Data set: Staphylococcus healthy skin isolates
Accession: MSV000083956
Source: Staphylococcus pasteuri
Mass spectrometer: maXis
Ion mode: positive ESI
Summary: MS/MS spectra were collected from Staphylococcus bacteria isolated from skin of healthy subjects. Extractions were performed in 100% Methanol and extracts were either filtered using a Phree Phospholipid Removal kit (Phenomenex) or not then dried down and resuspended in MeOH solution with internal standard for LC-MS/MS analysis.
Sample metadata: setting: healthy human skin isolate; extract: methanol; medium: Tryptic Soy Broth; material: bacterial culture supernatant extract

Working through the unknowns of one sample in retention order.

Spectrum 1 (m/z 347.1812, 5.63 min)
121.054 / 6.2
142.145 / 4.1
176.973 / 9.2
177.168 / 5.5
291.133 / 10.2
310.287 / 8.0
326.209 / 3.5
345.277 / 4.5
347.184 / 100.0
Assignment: Best ion formula, uncertain: C18H28NaO5+. Another ion of the same compound would help confirm this.

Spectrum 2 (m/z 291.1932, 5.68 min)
161.100 / 5.4
166.148 / 3.9
175.078 / 3.6
191.109 / 4.8
203.104 / 6.7
217.154 / 9.2
219.169 / 3.5
231.140 / 4.4 <C15H19O2+ loss of C3H8O>
233.151 / 7.3 <C15H21O2+ loss of C3H6O>
235.073 / 4.5
235.137 / 3.6
249.182 / 93.7 <C16H25O2+ loss of C2H2O>
250.185 / 18.1
250.776 / 4.0
251.175 / 3.7
255.234 / 5.5
289.159 / 3.9
291.194 / 100.0 <C18H27O3+ precursor>
Assignment: The ion is C18H27O3+. A better scan would help confirm this.
Ranked candidates for C18H26O3 [M+H]+: Octinoxate, CCCCC(CC)COC(=O)C=Cc1ccc(OC)cc1: 0.13; not listed: 0.87

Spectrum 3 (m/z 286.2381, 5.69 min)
86.096 / 44.3 <C5H12N+>
87.099 / 13.7
132.102 / 100.0 <C6H14NO2+>
133.093 / 13.2
133.106 / 14.5
155.135 / 12.2
177.159 / 8.9
193.102 / 15.3
203.179 / 12.2 <C15H23+ loss of CH9NO3>
215.192 / 14.1
240.230 / 35.6 <C15H30NO+ loss of CH2O2>
249.925 / 4.6
267.187 / 10.8
268.198 / 7.0
Assignment: Ion C16H32NO3+, likely [M+H]+ of C16H31NO3; structure open. A better scan would help confirm this.
Ranked candidates for C16H31NO3 [M+H]+: 2-(decanoylamino)hexanoic acid, CCCCCCCCCC(=O)NC(CCCC)C(=O)O: 0.23; Leu-C10:0, CCCCCCCCCC(=O)NC(CC(C)C)C(=O)O: 0.10; 2-(decanoylamino)-3-methylpentanoic acid, CCCCCCCCCC(=O)NC(C(=O)O)C(C)CC (in silico): 0.03; not listed: 0.64

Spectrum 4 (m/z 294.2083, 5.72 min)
110.070 / 14.4
156.137 / 15.2 <C9H18NO+>
165.053 / 21.0 <C9H9O3+>
171.108 / 10.7
193.120 / 11.8 <C12H17O2+>
204.991 / 12.4
221.117 / 100.0 <C13H17O3+ loss of C4H11N>
222.117 / 7.1
233.129 / 10.1
247.178 / 11.2
249.193 / 8.6
251.138 / 15.5
269.073 / 9.9
277.102 / 10.3
277.177 / 51.5 <C17H25O3+ loss of NH3>
277.220 / 15.7
278.177 / 22.1 <C16H24NO3+ loss of CH4>
294.205 / 8.2 <C17H28NO3+ precursor>
Assignment: Ion C17H28NO3+, likely [M+H]+ of C17H27NO3; structure open. A better scan would help confirm this.

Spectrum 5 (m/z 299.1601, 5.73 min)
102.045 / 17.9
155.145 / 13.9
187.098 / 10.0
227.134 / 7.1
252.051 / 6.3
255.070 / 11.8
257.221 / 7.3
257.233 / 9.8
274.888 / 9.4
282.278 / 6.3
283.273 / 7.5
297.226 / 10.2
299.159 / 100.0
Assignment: Best ion formula, uncertain: C17H24NaO3+. Another ion of the same compound would help confirm this.

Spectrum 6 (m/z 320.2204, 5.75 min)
120.081 / 42.8 <C8H10N+>
123.019 / 3.0
155.130 / 9.9
162.113 / 6.1 <C7H16NO3+>
166.085 / 100.0 <C9H12NO2+>
167.089 / 28.2
201.123 / 6.6
221.098 / 6.0
231.030 / 6.3
248.998 / 4.8
269.049 / 8.1
269.141 / 9.3
274.202 / 7.8
274.225 / 6.6
280.943 / 5.6
Assignment: Ion C19H30NO3+, likely [M+H]+ of C19H29NO3; structure open. A better scan would help confirm this.
Ranked candidates for C19H29NO3 [M+H]+: Phe-C10:0, CCCCCCCCCC(=O)NC(Cc1ccccc1)C(=O)O: 0.14; 2-(3,7-dimethyloctanoylamino)-3-phenylpropanoic acid, CC(C)CCCC(C)CC(=O)NC(Cc1ccccc1)C(=O)O: 0.07; not listed: 0.79

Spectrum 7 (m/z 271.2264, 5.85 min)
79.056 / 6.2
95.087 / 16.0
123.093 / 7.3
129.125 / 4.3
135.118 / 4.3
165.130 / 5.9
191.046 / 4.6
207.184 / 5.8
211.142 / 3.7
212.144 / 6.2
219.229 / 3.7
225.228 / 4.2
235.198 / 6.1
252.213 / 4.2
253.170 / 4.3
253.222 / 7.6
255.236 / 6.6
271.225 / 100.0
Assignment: Best ion formula, uncertain: C16H31O3+. A better scan would help confirm this.

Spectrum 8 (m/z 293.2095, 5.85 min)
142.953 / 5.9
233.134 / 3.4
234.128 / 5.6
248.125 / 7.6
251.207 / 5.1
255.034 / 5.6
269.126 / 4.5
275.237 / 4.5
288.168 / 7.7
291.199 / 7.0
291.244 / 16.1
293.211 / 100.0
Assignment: Best ion formula, uncertain: C18H29O3+. A better scan would help confirm this.

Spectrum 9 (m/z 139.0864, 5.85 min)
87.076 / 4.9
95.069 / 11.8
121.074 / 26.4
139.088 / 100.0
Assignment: Best ion formula, uncertain: C7H11N2O+.

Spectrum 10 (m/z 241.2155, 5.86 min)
223.205 / 15.1 <C15H27O+ loss of H2O>
225.120 / 9.6
241.218 / 100.0 <C15H29O2+ precursor>
Assignment: Best ion formula, uncertain: C15H29O2+. A better scan would help confirm this.
Ranked candidates for C15H28O2 [M+H]+: 4-[2-(4-hydroxycyclohexyl)propan-2-yl]cyclohexan-1-ol, CC(C)(C1CCC(O)CC1)C1CCC(O)CC1: 0.29; not listed: 0.71

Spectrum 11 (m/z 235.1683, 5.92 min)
179.104 / 6.6 <C11H15O2+ (*c1cc(C=O)cc(C(C)(C)C)c1O)>
219.145 / 3.0
235.170 / 100.0 <C15H23O2+ precursor>
Assignment: Likely 3,5-Ditert-butyl-4-hydroxybenzaldehyde, CC(C)(C)c1cc(C=O)cc(C(C)(C)C)c1O (C15H22O2, [M+H]+). A better scan would help confirm this.
Ranked candidates for C15H22O2 [M+H]+: 3,5-Ditert-butyl-4-hydroxybenzaldehyde, CC(C)(C)c1cc(C=O)cc(C(C)(C)C)c1O: 0.85; 3,5-Di-tert-butylsalicylaldehyde, CC(C)(C)c1cc(C=O)c(O)c(C(C)(C)C)c1: 0.04; not listed: 0.11

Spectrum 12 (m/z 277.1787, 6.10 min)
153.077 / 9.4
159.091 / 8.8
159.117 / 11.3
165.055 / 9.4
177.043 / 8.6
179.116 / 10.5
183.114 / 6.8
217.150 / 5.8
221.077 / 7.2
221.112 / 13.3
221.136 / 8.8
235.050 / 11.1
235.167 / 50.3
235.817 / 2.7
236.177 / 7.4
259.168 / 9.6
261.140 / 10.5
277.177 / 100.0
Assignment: The ion is C17H25O3+. A better scan would help confirm this.

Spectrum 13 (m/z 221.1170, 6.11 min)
122.105 / 4.3
161.095 / 100.0 <C11H13O+ loss of C2H4O2>
162.078 / 9.2
162.097 / 13.0
164.151 / 2.9
179.103 / 9.4
203.106 / 12.5 <C13H15O2+ loss of H2O>
206.097 / 13.7
Assignment: Ion C13H17O3+, likely [M+H]+ of C13H16O3; structure open. A better scan would help confirm this.
Ranked candidates for C13H16O3 [M+H]+: COC(=O)C1CCc2cccc(OC)c2C1: 0.06; 3-(6-methoxy-2,3-dihydro-1H-inden-5-yl)propanoic acid, COc1cc2c(cc1CCC(=O)O)CCC2: 0.03; O=C(O)CCc1c(O)ccc2c1CCCC2: 0.03; not listed: 0.88

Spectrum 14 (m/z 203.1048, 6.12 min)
123.116 / 11.7
143.995 / 32.7
158.116 / 21.8
160.933 / 21.1
161.097 / 100.0 <C11H13O+ loss of C2H2O>
161.818 / 6.4
161.861 / 4.5
Assignment: Tentatively CC(=O)c1ccc2c(c1)C=CC(C)(C)O2 or a related isomer (C13H14O2, [M+H]+). A better scan would help confirm this.
Ranked candidates for C13H14O2 [M+H]+: CC(=O)c1ccc2c(c1)C=CC(C)(C)O2: 0.40; octadecanoyl-[ACP], C=C(C)C1Cc2cc(C(C)=O)ccc2O1: 0.08; not listed: 0.52

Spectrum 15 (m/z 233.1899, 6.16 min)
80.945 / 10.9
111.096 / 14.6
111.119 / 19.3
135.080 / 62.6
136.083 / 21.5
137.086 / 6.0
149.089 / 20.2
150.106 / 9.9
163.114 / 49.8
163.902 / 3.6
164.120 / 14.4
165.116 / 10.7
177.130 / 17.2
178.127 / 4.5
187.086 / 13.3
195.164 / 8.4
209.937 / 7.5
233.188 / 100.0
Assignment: Best ion formula, uncertain: C16H25O+.
